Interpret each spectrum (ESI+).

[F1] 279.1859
103.0534:68 C8H7+
106.0641:220 C7H8N+
107.0732:917 C7H9N+•
108.0784:91
115.0535:182 C9H7+
116.0566:68
117.0578:159 C8H7N+•
118.0643:70 C8H8N+
119.0739:40
120.0799:999 C8H10N+
121.0866:154
122.0968:269 C8H12N+
126.0468:41
127.0546:259 C10H7+
128.0599:617
129.0670:276
130.0670:183
131.0754:40
143.0730:90
144.0793:91 C10H10N+
152.0639:48
154.0654:265 C11H8N+
155.0681:55
165.0688:45 C13H9+
166.0728:50
167.0733:149
168.0795:67
180.0776:81
191.0716:75
192.0782:59
204.0810:261
205.0842:58
216.0779:42
217.0876:158
218.0928:114
219.0944:43
Likely formula C19H22N2 ([M+H]+, ion C19H23N2+). A better scan would help confirm this. Observed at 1063 s.
Possible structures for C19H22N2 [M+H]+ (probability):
  sarpagan, CC=C1CN2C3CC1C(C)C2Cc1c3[nH]c2ccccc12, p=0.26
  CCC1=CC2CC3c4[nH]c5ccccc5c4CCN(C2)C13, p=0.05
  Pericine, C=C1c2[nH]c3ccccc3c2CCN2CCC1C(=CC)C2, p=0.03
  not listed, p=0.66

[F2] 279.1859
101.0379:114 C8H5+
102.0468:172 C8H6+•
103.0541:82 C8H7+
104.0526:61
106.0653:295 C7H8N+
107.0716:519 C7H9N+•
108.0796:74 C7H10N+
115.0535:327 C9H7+
116.0567:68
117.0578:61
118.0648:82 C8H8N+
120.0802:526 C8H10N+
121.0839:73
126.0449:127
127.0536:559 C10H7+
128.0606:999 C10H8+•
129.0650:135
130.0643:75
139.0533:71 C11H7+
140.0534:115
141.0513:73
152.0604:215
153.0691:72 C12H9+
154.0641:321 C11H8N+
163.0509:79
165.0680:57
166.0655:138 C12H8N+
167.0726:112 C12H9N+•
177.0628:74
178.0733:70
180.0768:95
189.0710:72
191.0681:96
203.0716:93
204.0787:168
216.0796:87
Likely formula C19H22N2 ([M+H]+, ion C19H23N2+). A better scan would help confirm this. Observed at 1063 s.
Possible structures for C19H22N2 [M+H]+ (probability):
  sarpagan, CC=C1CN2C3CC1C(C)C2Cc1c3[nH]c2ccccc12, p=0.26
  CCC1=CC2CC3c4[nH]c5ccccc5c4CCN(C2)C13, p=0.05
  Pericine, C=C1c2[nH]c3ccccc3c2CCN2CCC1C(=CC)C2, p=0.03
  not listed, p=0.66

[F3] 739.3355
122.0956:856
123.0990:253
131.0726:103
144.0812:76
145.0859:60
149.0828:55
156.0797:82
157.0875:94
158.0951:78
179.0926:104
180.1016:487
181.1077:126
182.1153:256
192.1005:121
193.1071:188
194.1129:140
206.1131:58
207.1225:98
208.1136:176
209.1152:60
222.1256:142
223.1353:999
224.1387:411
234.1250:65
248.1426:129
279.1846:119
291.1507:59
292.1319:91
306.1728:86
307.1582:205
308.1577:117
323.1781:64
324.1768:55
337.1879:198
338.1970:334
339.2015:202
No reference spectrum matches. Formula: undetermined. Fragments with one fitting formula: 156.0797 C11H10N+, 145.0859 C7H13O3+, 122.0956 C8H12N+. Observed at 1064 s.

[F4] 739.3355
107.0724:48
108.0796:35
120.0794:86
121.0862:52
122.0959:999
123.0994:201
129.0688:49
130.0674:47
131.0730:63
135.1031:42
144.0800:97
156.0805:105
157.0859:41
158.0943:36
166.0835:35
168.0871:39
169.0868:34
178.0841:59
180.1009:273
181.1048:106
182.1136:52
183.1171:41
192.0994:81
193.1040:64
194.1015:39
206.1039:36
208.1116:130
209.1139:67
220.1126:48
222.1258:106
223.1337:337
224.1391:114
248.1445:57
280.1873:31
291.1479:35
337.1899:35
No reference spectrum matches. Formula: undetermined. Fragments with one fitting formula: 156.0805 C11H10N+, 144.0800 C10H10N+, 122.0959 C8H12N+. Observed at 1064 s.

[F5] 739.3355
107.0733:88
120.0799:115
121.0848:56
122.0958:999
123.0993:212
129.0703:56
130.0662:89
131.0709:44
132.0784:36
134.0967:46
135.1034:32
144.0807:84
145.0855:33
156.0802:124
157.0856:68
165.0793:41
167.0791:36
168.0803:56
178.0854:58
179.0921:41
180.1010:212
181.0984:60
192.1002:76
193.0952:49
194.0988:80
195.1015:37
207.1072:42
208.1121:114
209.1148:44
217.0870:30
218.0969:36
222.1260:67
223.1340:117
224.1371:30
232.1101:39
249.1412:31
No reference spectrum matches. Formula: undetermined. Fragments with one fitting formula: 157.0856 C8H13O3+, 156.0802 C11H10N+, 144.0807 C10H10N+, 122.0958 C8H12N+, 120.0799 C8H10N+. Observed at 1064 s.

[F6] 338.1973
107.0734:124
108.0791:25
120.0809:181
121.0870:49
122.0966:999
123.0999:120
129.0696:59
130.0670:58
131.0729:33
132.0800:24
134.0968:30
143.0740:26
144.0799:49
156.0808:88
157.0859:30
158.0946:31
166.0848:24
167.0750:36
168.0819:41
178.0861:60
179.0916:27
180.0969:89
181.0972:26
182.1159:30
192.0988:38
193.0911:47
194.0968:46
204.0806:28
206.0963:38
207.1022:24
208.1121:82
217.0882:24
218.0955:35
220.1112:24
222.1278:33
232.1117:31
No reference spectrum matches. Formula: undetermined. Fragments with one fitting formula: 129.0696 C10H9+, 120.0809 C8H10N+. Observed at 1067 s.

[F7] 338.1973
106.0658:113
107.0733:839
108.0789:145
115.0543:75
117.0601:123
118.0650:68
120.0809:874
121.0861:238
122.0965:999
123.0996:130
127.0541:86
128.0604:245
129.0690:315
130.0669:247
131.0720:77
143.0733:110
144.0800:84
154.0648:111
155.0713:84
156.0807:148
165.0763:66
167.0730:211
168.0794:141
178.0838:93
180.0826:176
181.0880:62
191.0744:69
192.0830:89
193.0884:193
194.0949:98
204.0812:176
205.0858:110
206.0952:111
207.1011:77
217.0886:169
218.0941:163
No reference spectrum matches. Formula: undetermined. Fragments with one fitting formula: 144.0800 C10H10N+, 129.0690 C10H9+, 127.0541 C10H7+, 122.0965 C8H12N+, 120.0809 C8H10N+, 118.0650 C8H8N+, 115.0543 C9H7+. Observed at 1067 s.

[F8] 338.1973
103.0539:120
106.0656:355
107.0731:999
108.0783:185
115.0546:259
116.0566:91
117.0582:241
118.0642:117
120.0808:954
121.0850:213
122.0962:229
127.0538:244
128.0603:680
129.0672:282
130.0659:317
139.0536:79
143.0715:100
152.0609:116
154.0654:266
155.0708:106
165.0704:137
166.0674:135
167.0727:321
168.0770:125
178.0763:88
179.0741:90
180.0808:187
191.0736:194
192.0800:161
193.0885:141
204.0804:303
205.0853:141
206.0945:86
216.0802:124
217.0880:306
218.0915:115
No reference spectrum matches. Formula: undetermined. Fragments with one fitting formula: 127.0538 C10H7+, 122.0962 C8H12N+, 120.0808 C8H10N+, 103.0539 C8H7+. Observed at 1067 s.

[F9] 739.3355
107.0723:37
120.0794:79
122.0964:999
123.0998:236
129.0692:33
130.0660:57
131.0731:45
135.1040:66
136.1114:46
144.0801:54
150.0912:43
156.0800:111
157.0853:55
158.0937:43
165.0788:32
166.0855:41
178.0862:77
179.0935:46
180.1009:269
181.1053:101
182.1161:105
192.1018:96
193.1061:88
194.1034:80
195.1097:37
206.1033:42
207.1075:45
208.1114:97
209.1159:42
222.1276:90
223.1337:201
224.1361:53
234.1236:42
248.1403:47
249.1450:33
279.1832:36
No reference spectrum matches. Formula: undetermined. Fragments with one fitting formula: 156.0800 C11H10N+, 144.0801 C10H10N+, 122.0964 C8H12N+. Observed at 1068 s.

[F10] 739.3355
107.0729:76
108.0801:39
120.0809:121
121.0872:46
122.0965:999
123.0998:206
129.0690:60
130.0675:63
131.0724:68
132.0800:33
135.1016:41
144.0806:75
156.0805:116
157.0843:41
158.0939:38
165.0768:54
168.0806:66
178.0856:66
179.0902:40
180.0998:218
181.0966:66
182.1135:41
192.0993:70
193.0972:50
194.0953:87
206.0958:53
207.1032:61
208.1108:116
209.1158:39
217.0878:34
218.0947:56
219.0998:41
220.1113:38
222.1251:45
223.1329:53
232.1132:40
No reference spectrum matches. Formula: undetermined. Fragments with one fitting formula: 168.0806 C12H10N+, 156.0805 C11H10N+, 144.0806 C10H10N+, 129.0690 C10H9+, 122.0965 C8H12N+. Observed at 1068 s.

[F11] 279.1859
107.0737:456
108.0774:77
117.0602:37
120.0809:657 C8H10N+
121.0863:146
122.0965:999 C8H12N+
123.0990:132
128.0615:93
129.0698:220 C10H9+
130.0682:91
134.0960:30
143.0725:27
144.0800:63 C10H10N+
154.0648:54 C11H8N+
155.0728:71
156.0799:155 C11H10N+
157.0838:22
158.0948:29
167.0724:47
168.0805:36
180.0808:53 C13H10N+ loss of C6H13N
181.0843:23
193.0865:21
194.0967:29
204.0792:35
205.0874:39
206.0929:29
217.0874:31
218.0961:53
232.1097:22
Likely formula C19H22N2 ([M+H]+, ion C19H23N2+). Observed at 1069 s.
Possible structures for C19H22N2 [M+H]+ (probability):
  sarpagan, CC=C1CN2C3CC1C(C)C2Cc1c3[nH]c2ccccc12, p=0.18
  CCC1=CC2CC3c4[nH]c5ccccc5c4CCN(C2)C13, p=0.05
  Pericine, C=C1c2[nH]c3ccccc3c2CCN2CCC1C(=CC)C2, p=0.03
  not listed, p=0.74

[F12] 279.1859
103.0533:84 C8H7+
104.0506:47
106.0648:171 C7H8N+
107.0731:999 C7H9N+•
108.0775:141
115.0540:120 C9H7+
116.0577:40
117.0587:110
118.0636:40
120.0806:947 C8H10N+
121.0857:241
122.0956:260 C8H12N+
127.0537:272 C10H7+
128.0618:743 C10H8+•
129.0688:362 C10H9+
130.0668:103
143.0725:98
144.0780:59
152.0632:44
154.0650:267 C11H8N+
155.0710:160
166.0662:50
167.0730:160 C12H9N+•
168.0807:50 C12H10N+
178.0695:51
180.0815:107
190.0684:40
191.0732:80
192.0795:81 C14H10N+ loss of C5H13N
193.0871:48
204.0806:178
205.0843:75
206.0915:47
216.0819:46
217.0883:140
218.0941:72
Likely formula C19H22N2 ([M+H]+, ion C19H23N2+). Observed at 1069 s.

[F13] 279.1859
101.0389:75 C8H5+
102.0454:135 C8H6+•
103.0525:84
104.0491:62 C7H6N+
106.0665:237
107.0724:400 C7H9N+•
115.0533:215 C9H7+
116.0544:74
117.0573:178 C8H7N+•
118.0636:72
120.0807:556 C8H10N+
121.0854:79
126.0456:104 C10H6+•
127.0538:569 C10H7+
128.0610:999 C10H8+•
129.0657:225
130.0658:99
139.0546:84 C11H7+
140.0535:64
151.0525:79
152.0603:130
154.0651:274 C11H8N+
155.0683:82
166.0690:70
167.0729:112 C12H9N+•
176.0634:102
177.0633:56
178.0716:91
189.0694:78
190.0643:66
191.0741:60
192.0796:59 C14H10N+ loss of C5H13N
203.0726:55
204.0818:130
216.0817:143
217.0871:70
Likely formula C19H22N2 ([M+H]+, ion C19H23N2+). Observed at 1069 s.

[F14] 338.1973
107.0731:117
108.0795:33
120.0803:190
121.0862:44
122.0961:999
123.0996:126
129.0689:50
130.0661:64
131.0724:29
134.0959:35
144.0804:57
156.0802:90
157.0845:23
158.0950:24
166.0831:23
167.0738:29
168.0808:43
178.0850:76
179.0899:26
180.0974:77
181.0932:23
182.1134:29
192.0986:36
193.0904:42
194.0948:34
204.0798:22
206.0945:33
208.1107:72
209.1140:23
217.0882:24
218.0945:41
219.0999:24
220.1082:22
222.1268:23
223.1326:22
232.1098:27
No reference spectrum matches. Formula candidates: C18H28NO5+, score 0.18. Fragments with one fitting formula: 144.0804 C10H10N+, 129.0689 C10H9+, 122.0961 C8H12N+, 120.0803 C8H10N+. Observed at 1072 s.

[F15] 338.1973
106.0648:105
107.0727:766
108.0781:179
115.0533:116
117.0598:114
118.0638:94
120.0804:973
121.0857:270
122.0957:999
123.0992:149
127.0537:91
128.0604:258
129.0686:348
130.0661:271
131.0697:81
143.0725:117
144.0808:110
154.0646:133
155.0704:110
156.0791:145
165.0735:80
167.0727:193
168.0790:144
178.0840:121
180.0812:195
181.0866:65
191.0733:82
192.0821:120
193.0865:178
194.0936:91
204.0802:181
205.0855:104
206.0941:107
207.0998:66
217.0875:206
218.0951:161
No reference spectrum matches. Formula candidates: C18H28NO5+, score 0.10. Fragments with one fitting formula: 127.0537 C10H7+, 122.0957 C8H12N+, 120.0804 C8H10N+, 115.0533 C9H7+, 106.0648 C7H8N+. Observed at 1072 s.

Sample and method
Organism: Mostuea brunonis
Instrument: Agilent 6530 QTOF
Preparation in this study: Stem alkaloid extract analysed on an Agilent 6530 QTOF.
Study design: Alkaloid extract of Mostuea brunonis stems was profiled by LC-MS to characterize its alkaloids, including sarpagane-type.
Extract: alkaloid extract
Material: stem
Method: Agilent 6530 QTOF
Dataset: Mostuea brunonis stem alkaloid extract
Repository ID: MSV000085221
